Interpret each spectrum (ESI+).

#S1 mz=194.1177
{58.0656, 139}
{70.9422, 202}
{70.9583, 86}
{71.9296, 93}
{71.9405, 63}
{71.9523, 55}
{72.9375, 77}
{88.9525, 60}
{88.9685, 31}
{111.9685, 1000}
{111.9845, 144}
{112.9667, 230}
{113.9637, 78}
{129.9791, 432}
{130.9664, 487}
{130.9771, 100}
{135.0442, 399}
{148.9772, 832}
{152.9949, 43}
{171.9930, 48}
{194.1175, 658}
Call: C11H16NO2+; most likely C11H16NO2 as [M]+. No structure assigned. Much of the strong signal is not assigned to this ion. Retention time: 488 s.

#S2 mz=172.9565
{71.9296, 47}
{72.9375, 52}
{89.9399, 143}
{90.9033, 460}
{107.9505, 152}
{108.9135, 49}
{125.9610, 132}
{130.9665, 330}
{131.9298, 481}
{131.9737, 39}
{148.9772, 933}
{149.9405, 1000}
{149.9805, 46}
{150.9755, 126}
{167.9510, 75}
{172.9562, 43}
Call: Likely inorganic or metal-containing ion. Retention time: 489 s.

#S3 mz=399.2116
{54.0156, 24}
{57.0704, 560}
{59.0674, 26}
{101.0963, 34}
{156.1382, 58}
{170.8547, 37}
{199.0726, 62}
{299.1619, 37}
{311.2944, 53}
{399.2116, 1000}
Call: Unassigned. Retention time: 489 s.

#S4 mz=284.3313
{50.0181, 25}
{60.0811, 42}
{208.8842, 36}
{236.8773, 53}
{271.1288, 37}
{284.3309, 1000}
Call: The ion is C19H42N+. Retention time: 489 s.

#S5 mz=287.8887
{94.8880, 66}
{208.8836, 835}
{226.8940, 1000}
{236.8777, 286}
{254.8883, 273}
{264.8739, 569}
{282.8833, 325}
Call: Likely inorganic or metal-containing ion. Retention time: 489 s.

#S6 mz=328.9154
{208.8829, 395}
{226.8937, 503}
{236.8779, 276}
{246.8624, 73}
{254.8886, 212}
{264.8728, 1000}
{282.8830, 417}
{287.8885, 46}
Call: Likely inorganic or metal-containing ion. Retention time: 490 s.

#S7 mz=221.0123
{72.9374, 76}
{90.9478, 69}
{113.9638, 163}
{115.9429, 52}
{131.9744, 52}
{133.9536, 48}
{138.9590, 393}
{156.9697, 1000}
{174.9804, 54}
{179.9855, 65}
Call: Likely inorganic or metal-containing ion. Retention time: 490 s.

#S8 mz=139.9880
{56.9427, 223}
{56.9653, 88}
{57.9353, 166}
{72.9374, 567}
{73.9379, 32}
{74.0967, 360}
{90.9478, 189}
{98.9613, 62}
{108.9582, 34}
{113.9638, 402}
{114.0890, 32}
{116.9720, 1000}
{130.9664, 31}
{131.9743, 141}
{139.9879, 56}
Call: Likely inorganic or metal-containing ion. Retention time: 492 s.

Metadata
MS platform: Q Exactive
Sample metadata: method: C18 reversed-phase UHPLC, Q Exactive, LC-MS/MS; run type: standard; material: six-compound sulfonamide standard mix (sulfamethizole, sulfachloropyridazine, sulfadimethoxine and others)
Dataset: ONR - Primary - Standards
Keywords: metabolomics, ONR, SEED, Standards
MassIVE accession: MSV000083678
